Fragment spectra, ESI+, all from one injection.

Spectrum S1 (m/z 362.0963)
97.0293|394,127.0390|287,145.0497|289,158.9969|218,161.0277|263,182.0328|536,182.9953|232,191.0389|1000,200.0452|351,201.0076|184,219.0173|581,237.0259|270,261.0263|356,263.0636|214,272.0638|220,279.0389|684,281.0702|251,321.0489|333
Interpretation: Mass differences fit C6H12O6 to 182.0328. Low-mass fragments fit 127.0390 C6H7O3+. Retention 21 s.

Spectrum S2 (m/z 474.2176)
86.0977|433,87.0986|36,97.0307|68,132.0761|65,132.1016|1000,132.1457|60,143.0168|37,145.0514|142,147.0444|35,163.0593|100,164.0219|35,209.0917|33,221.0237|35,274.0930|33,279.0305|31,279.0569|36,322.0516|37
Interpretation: Best ion formula, uncertain: C18H36NO13+. Another ion of the same compound would help confirm this. Retention 22 s.
Assigned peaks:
132.1016 C6H14NO2+
145.0514 C9H7NO+•
163.0593 C6H11O5+

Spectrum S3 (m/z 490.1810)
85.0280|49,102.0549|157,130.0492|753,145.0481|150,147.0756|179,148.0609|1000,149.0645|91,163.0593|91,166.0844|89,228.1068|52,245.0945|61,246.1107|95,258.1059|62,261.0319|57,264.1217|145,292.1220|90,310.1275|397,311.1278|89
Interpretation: Low-mass fragments fit 147.0756 C5H11N2O3+, 130.0492 C5H8NO3+, 102.0549 C4H8NO2+. Ranked ion formulas (unconfirmed): C23H28N3O9+ (score 0.12, explains 90%). Retention 28 s.

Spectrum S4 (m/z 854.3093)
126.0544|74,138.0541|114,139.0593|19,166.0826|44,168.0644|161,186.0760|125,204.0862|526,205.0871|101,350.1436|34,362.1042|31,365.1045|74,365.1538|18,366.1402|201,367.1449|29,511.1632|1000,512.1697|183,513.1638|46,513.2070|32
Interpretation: [M+H]+ of C32H55NO25; probably Glycan LNFP I, CC(=O)NC1C(OC2C(O)C(CO)OC(OC3C(CO)OC(O)C(O)C3O)C2O)OC(CO)C(O)C1OC1OC(CO)C(O)C(O)C1OC1OC(C)C(O)C(O)C1O or a near isomer. Likely class: Organooxygen compounds. This scan alone may not settle the call. Retention 29 s.
Structure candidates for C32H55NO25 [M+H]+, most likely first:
0.04 CC(=O)NC1C(OC2C(CO)OC(OC3C(CO)OC(O)C(O)C3O)C(O)C2O)OC(CO)C(OC2OC(CO)C(O)C(O)C2O)C1OC1OC(C)C(O)C(O)C1O
0.04 Glycan LNFP III, CC(=O)NC1C(OC2C(O)C(CO)OC(OC3C(CO)OC(O)C(O)C3O)C2O)OC(CO)C(OC2OC(CO)C(O)C(O)C2O)C1OC1OC(C)C(O)C(O)C1O
0.04 Glycan LNFP I, CC(=O)NC1C(OC2C(O)C(CO)OC(OC3C(CO)OC(O)C(O)C3O)C2O)OC(CO)C(O)C1OC1OC(CO)C(O)C(O)C1OC1OC(C)C(O)C(O)C1O
0.04 Lacto-N-fucopentaose-2, CC(=O)NC1C(OC2C(O)C(CO)OC(OC(C(O)CO)C(O)C(O)C=O)C2O)OC(CO)C(OC2OC(C)C(O)C(O)C2O)C1OC1OC(CO)C(O)C(O)C1O
0.03 CC(=O)NC1C(OC2C(O)C(CO)OC(OC3C(CO)OC(O)C(O)C3O)C2O)OC(CO)C(OC2OC(C)C(O)C(O)C2O)C1OC1OC(CO)C(O)C(O)C1O
0.81 not listed
Assigned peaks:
126.0544 C6H8NO2+
138.0541 C7H8NO2+
186.0760 C8H12NO4+
204.0862 C8H14NO5+
366.1402 C14H24NO10+
511.1632 C20H31O15+
513.1638 C16H33O18+

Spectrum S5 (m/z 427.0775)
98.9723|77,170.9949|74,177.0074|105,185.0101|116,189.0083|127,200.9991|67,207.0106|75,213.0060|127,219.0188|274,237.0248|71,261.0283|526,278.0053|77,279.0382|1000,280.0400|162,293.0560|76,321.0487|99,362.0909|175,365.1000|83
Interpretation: Ranked ion formulas (unconfirmed): C12H21N4O9P2+ (score 0.33, explains 96%). Retention 37 s.

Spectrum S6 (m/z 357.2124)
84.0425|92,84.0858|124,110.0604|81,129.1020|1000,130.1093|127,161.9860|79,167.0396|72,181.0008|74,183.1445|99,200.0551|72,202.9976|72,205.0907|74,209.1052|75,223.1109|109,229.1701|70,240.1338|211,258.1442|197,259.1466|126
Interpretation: Likely formula C16H28N4O5 ([M+H]+, ion C16H29N4O5+). This scan alone may not settle the call. Retention 39 s.
Assigned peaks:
110.0604 C6H8NO+
129.1020 C6H13N2O+
200.0551 C8H10NO5+
223.1109 C14H13N3+•
229.1701 C15H21N2+
240.1338 C11H18N3O3+
258.1442 C11H20N3O4+ (C5H9NO lost)

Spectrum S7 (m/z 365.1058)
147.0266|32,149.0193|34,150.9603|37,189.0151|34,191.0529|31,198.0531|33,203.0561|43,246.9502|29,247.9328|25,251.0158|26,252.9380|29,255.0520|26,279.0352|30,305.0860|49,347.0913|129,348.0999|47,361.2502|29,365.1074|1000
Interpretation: Likely formula C12H22O11 ([M+Na]+, ion C12H22NaO11+). Retention 47 s.

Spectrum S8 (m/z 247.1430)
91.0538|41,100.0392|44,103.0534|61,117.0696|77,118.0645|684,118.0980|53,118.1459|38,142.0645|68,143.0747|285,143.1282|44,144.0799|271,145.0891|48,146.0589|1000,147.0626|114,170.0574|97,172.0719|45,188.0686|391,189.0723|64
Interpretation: Best ion formula, uncertain: C14H19N2O2+. This scan alone may not settle the call. Retention 78 s.

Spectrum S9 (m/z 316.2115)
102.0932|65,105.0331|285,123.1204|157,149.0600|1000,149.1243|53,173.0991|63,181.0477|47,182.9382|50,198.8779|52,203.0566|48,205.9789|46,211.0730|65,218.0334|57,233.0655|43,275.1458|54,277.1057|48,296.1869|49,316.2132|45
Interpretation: Best ion formula, uncertain: C16H30NO5+. This scan alone may not settle the call. Retention 139 s.
Assigned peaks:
105.0331 C7H5O+
149.0600 C9H9O2+
316.2132 C16H30NO5+ precursor

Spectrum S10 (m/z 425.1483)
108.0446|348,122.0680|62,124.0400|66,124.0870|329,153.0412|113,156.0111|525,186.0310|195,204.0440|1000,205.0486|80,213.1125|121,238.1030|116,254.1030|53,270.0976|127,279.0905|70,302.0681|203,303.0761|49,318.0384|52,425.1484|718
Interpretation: Best ion formula, uncertain: C18H25N4O6S+. Retention 156 s.
Structure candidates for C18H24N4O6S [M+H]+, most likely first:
0.15 Cc1cc(C)nc(NS(=O)(=O)c2ccc(NC3OC(C)C(O)C(O)C3O)cc2)n1 (in silico)
0.85 not listed
Assigned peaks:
108.0446 C6H6NO+
124.0400 C6H6NO2+
124.0870 C6H10N3+
153.0412 C5H5N4O2+
156.0111 C6H6NO2S+
238.1030 C7H16N3O6+
254.1030 C12H16NO5+
270.0976 C12H16NO6+
279.0905 C12H15N4O2S+
302.0681 C12H16NO6S+
303.0761 C10H15N4O5S+
425.1484 C18H25N4O6S+ precursor

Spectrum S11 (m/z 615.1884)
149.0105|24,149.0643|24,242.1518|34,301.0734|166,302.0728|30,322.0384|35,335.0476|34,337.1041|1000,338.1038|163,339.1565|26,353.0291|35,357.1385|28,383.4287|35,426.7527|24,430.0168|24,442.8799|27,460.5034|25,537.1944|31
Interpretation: No annotation. Retention 157 s.

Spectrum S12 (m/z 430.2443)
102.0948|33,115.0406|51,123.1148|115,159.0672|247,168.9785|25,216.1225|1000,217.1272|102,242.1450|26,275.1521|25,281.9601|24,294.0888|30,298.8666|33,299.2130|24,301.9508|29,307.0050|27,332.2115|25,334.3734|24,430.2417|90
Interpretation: Best ion formula, uncertain: C21H36NO8+. This scan alone may not settle the call. Retention 204 s.
Assigned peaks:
159.0672 C10H9NO+•
216.1225 C10H18NO4+
430.2417 C21H36NO8+ precursor

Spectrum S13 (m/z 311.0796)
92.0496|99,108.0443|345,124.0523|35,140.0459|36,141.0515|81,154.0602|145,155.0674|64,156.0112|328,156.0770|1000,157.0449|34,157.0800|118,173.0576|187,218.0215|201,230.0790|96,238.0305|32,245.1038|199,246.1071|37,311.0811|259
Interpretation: Likely Sulfadimethoxine, COc1cc(NS(=O)(=O)c2ccc(N)cc2)nc(OC)n1 (C12H14N4O4S, [M+H]+). Likely class: Benzene and substituted derivatives. Retention 230 s.
Structure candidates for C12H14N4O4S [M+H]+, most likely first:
0.78 Sulfadimethoxine, COc1cc(NS(=O)(=O)c2ccc(N)cc2)nc(OC)n1
0.09 sulphamoprine, COc1cc(OC)nc(NS(=O)(=O)c2ccc(N)cc2)n1
0.05 Sulfadoxine, COc1ncnc(NS(=O)(=O)c2ccc(N)cc2)c1OC
0.08 not listed
Assigned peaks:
92.0496 C6H6N+ (piece *c1ccc(N)cc1)
108.0443 C6H6NO+
154.0602 C6H8N3O2+ (piece *Nc1cc(OC)nc(OC)n1)
156.0112 C6H6NO2S+ (piece *S(=O)(=O)c1ccc(N)cc1)
156.0770 C6H10N3O2+ (piece *Nc1cc(OC)nc(OC)n1)
173.0576 C9H7N3O+•
245.1038 C12H13N4O2+ (H2O2S lost)
311.0811 C12H15N4O4S+ precursor

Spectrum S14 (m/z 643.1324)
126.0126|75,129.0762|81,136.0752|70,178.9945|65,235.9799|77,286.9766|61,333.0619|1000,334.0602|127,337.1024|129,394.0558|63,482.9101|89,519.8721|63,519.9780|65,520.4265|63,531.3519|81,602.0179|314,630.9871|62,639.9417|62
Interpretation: Best ion formula, uncertain: C24H28N8NaO8S2+. This scan alone may not settle the call. Retention 233 s.
Assigned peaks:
126.0126 C4H4N3S+
129.0762 C4H9N4O+
136.0752 C8H10NO+

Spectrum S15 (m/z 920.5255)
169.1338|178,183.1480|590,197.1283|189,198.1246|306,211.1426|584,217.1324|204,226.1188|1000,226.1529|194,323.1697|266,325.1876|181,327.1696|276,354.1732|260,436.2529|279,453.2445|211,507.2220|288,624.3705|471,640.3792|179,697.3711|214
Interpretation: Low-mass fragments fit 169.1338 C9H17N2O+. Retention 299 s.

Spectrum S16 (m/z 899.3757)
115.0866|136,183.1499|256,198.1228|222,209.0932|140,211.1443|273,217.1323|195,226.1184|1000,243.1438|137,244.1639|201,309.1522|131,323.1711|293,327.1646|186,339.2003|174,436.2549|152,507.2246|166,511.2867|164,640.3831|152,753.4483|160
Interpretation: Low-mass fragments fit 115.0866 C5H11N2O+. Retention 300 s.

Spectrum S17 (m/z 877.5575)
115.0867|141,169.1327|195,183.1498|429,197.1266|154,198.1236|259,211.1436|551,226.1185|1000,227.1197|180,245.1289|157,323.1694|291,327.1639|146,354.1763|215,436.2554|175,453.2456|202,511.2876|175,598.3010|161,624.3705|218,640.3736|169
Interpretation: Low-mass fragments fit 115.0867 C5H11N2O+. Retention 301 s.

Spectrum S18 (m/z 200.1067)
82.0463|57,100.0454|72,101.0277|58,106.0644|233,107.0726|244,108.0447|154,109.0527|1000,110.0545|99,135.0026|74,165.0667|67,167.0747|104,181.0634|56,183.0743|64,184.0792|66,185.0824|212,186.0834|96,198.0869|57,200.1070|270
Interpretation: Likely formula C13H13NO ([M+H]+, ion C13H14NO+). Likely class: Benzene and substituted derivatives. This scan alone may not settle the call. Retention 305 s.
Assigned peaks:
106.0644 C7H8N+ (C6H6O lost)
107.0726 C7H9N+•
108.0447 C6H6NO+ (C7H8 lost)
109.0527 C6H7NO+•
200.1070 C13H14NO+ precursor

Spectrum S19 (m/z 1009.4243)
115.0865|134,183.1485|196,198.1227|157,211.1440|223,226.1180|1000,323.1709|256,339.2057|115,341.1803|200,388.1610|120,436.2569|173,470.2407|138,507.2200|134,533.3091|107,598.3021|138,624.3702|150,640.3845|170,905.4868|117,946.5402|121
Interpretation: Low-mass fragments fit 115.0865 C5H11N2O+. Retention 305 s.

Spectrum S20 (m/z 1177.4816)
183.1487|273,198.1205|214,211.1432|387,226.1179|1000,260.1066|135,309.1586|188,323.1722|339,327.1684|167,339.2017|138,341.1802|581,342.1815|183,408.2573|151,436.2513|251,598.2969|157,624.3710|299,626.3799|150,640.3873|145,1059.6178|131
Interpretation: Unknown. Retention 306 s.

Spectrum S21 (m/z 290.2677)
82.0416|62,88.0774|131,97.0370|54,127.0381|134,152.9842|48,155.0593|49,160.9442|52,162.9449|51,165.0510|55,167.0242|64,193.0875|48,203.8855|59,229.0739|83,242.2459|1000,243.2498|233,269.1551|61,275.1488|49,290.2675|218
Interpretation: Best ion formula, uncertain: C16H36NO3+. This scan alone may not settle the call. Retention 322 s.

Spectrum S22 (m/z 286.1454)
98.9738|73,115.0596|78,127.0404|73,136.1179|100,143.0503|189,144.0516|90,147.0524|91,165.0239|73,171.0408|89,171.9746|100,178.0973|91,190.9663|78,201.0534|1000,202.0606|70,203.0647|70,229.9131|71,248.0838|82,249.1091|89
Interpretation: Composition C17H20NO3+; not identified further. This scan alone may not settle the call. Retention 333 s.

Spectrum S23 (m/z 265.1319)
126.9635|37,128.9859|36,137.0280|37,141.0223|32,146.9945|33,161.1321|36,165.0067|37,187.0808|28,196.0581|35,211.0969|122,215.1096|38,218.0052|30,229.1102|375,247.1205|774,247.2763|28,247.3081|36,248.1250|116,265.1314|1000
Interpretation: Mass differences fit H2O to 247.1205, 2 H2O to 229.1102. Ranked ion formulas (unconfirmed): C10H22N2O4P+ (score 0.38, explains 44%). Retention 366 s.

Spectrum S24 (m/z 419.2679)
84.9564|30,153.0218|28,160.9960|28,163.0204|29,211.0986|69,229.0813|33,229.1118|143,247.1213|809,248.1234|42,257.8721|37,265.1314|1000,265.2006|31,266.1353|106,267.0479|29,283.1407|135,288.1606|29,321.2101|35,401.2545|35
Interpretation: Ranked ion formulas (unconfirmed): C19H39N4O4S+ (score 0.09, explains 63%). Retention 367 s.

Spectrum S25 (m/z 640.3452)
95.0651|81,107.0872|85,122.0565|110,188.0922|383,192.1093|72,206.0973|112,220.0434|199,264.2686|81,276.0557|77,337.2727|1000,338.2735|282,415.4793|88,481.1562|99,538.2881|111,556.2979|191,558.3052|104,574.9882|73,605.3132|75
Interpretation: Best ion formula, uncertain: C29H55NO12P+. Likely class: Glycerophospholipids. Retention 370 s.
Structure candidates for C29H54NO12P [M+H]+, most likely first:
0.22 Hexosyl LPE 18:2, CCCCCC=CCC=CCCCCCCCC(=O)OC(CO)COP(=O)(O)OCCNC1OC(CO)C(O)C(O)C1O
0.14 CCCCCC=CCC=CCCCCCCCC(=O)OCC(O)COP(=O)(O)OCCNCC1(O)OCC(O)C(O)C1O
0.08 CCCCCC=CCC=CCCCCCCCC(=O)OC(CO)COP(=O)(O)OCCNCC1(O)OCC(O)C(O)C1O
0.56 not listed
Assigned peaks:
188.0922 C8H14NO4+
206.0973 C15H12N+
264.2686 C18H34N+
337.2727 C21H37O3+
558.3052 C24H49NO11P+ (C5H6O lost)

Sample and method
Organism or sample type: Homo sapiens
MS platform: maXis
Material: breast milk
Method: positive ESI, C18 RP-UPLC, maXis Impact, 5 uL injection
Clinical group: healthy
Extract: methanol-water (4:1)
Repository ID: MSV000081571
